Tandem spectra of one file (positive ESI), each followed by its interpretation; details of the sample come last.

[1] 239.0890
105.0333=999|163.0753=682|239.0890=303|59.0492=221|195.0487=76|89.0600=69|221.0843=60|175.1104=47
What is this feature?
[M+Na]+ of C10H16O5; best candidate, uncertain: Lactone G (AA-DEG), O=C1CCCCC(=O)OCCOCCO1. This ion alone may not settle the call. It comes off at 334 s.
Peak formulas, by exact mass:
- 59.0492 C3H7O+
- 89.0600 C4H9O2+
- 105.0333 C7H5O+
- 163.0753 C10H11O2+
- 239.0890 C10H16NaO5+ (precursor)

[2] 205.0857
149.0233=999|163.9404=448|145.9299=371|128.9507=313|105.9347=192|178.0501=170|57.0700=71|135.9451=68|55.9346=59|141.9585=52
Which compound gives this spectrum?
[M+H-H2O]+ of C12H14O4; best candidate, uncertain: Monobutyl phthalate, CCCCOC(=O)c1ccccc1C(=O)O. Much of the strong signal is not assigned to this ion. It comes off at 332 s.

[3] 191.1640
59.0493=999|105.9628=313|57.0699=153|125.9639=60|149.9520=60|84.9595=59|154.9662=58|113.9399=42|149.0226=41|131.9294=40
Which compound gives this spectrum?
C10H23O3+; most likely C10H22O3 as [M+H]+. No structure assigned. It comes off at 330 s.
Ranked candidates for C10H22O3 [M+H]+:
- 1-(1-butoxypropan-2-yloxy)propan-2-ol, CCCCOCC(C)OCC(C)O 0.18
- 2-(2-butoxypropoxy)propan-1-ol, CCCCOC(C)COC(C)CO 0.05
- something else 0.77
Peak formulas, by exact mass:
- 57.0699 C4H9+
- 59.0493 C3H7O+

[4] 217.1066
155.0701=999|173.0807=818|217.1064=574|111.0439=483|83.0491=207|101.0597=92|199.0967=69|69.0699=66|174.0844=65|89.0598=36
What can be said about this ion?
[M+H]+ of C10H16O5; best candidate, uncertain: Lactone G (AA-DEG), O=C1CCCCC(=O)OCCOCCO1. It comes off at 329 s.
Ranked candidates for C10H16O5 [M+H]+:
- Lactone G (AA-DEG), O=C1CCCCC(=O)OCCOCCO1 0.61
- something else 0.39
Peak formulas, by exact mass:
- 69.0699 C5H9+
- 83.0491 C5H7O+
- 101.0597 C5H9O2+
- 111.0439 C6H7O2+
- 155.0701 C8H11O3+
- 173.0807 C8H13O4+
- 199.0967 C10H15O4+
- 217.1064 C10H17O5+ (precursor)

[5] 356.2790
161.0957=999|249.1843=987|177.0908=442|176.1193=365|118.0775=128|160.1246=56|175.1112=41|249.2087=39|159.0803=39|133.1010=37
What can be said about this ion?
[M+NH4]+ of C20H34O4; best candidate, uncertain: 1,4-bis(2-tert-butylperoxypropan-2-yl)benzene, CC(C)(C)OOC(C)(C)c1ccc(C(C)(C)OOC(C)(C)C)cc1. It comes off at 337 s.
Ranked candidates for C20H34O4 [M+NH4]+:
- 1,4-bis(2-tert-butylperoxypropan-2-yl)benzene, CC(C)(C)OOC(C)(C)c1ccc(C(C)(C)OOC(C)(C)C)cc1 0.57
- something else 0.43
Peak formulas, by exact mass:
- 118.0775 C9H10+•
- 161.0957 C11H13O+
- 175.1112 C12H15O+
- 176.1193 C12H16O+•
- 177.0908 C11H13O2+

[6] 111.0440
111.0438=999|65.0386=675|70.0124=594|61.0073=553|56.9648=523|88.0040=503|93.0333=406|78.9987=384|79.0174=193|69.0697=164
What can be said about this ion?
C6H7O2+; most likely C6H6O2 as [M+H]+. No structure assigned. It comes off at 324 s.

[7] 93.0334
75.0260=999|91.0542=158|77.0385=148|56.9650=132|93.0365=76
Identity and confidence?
Ion formula C6H5O+; adduct and structure open. This ion alone may not settle the call. It comes off at 333 s.

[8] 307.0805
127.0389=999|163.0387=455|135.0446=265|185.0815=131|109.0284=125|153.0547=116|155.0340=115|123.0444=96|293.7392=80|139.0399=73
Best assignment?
[M+H]+ of C15H14O7; a weak lead is Leucocyanidin, Oc1cc(O)c2c(c1)OC(c1ccc(O)c(O)c1)C(O)C2O or something close to it. It comes off at 334 s.
Ranked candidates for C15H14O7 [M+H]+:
- Leucocyanidin, Oc1cc(O)c2c(c1)OC(c1ccc(O)c(O)c1)C(O)C2O 0.13
- Oc1ccc(C2Oc3cc(O)cc(O)c3C(O)C2O)c(O)c1 0.09
- something else 0.78
Peak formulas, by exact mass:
- 109.0284 C6H5O2+
- 123.0444 C7H7O2+
- 127.0389 C6H7O3+
- 135.0446 C8H7O2+
- 153.0547 C8H9O3+
- 155.0340 C7H7O4+
- 163.0387 C9H7O3+

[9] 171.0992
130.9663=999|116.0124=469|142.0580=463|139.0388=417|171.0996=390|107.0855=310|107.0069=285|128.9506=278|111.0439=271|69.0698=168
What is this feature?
Low-mass fragments fit 111.0439 C6H7O2+. It comes off at 324 s.

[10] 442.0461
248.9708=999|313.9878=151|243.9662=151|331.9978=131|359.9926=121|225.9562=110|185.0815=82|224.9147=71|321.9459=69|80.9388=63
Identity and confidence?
Reads as inorganic or metal-containing ion. It comes off at 330 s.

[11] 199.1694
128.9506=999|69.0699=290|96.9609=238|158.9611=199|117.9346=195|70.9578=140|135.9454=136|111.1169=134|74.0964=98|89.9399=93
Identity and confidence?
C12H23O2+; most likely C12H22O2 as [M+H]+. No structure assigned. Much of the strong signal is not assigned to this ion. It comes off at 335 s.

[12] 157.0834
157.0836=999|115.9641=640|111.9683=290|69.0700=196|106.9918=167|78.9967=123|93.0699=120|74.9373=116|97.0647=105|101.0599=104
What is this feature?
Best ion formula, uncertain: C6H14NaO3+. This ion alone may not settle the call. It comes off at 334 s.

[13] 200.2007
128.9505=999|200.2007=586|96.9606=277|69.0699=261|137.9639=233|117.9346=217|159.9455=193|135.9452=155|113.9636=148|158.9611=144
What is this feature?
Best ion formula, uncertain: C12H26NO+. The call may need more than this one scan. Much of the strong signal is not assigned to this ion. It comes off at 324 s.

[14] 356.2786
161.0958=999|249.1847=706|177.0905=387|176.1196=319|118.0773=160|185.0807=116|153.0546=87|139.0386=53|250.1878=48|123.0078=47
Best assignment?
[M+NH4]+ of C20H34O4; best candidate, uncertain: 1,4-bis(2-tert-butylperoxypropan-2-yl)benzene, CC(C)(C)OOC(C)(C)c1ccc(C(C)(C)OOC(C)(C)C)cc1. It comes off at 326 s.
Ranked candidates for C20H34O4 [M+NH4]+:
- 1,4-bis(2-tert-butylperoxypropan-2-yl)benzene, CC(C)(C)OOC(C)(C)c1ccc(C(C)(C)OOC(C)(C)C)cc1 0.56
- something else 0.44
Peak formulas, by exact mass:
- 118.0773 C9H10+•
- 139.0386 C7H7O3+
- 153.0546 C8H9O3+
- 161.0958 C11H13O+
- 176.1196 C12H16O+•
- 177.0905 C11H13O2+
- 185.0807 C9H13O4+

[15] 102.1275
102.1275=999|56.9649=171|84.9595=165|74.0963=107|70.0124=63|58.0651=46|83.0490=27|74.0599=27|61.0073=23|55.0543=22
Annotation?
Ion formula C6H16N+; adduct and structure open. It comes off at 333 s.

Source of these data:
The study covers: Bacteria, Fungi
Instrument: Q Exactive Plus
Sample: method: reverse phase LC-MS/MS, Q Exactive Plus; material: wood shavings extract; extract: 50% methanol soak
Dataset: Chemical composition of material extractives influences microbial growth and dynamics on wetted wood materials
Tags: metabolomics, built environment, wood
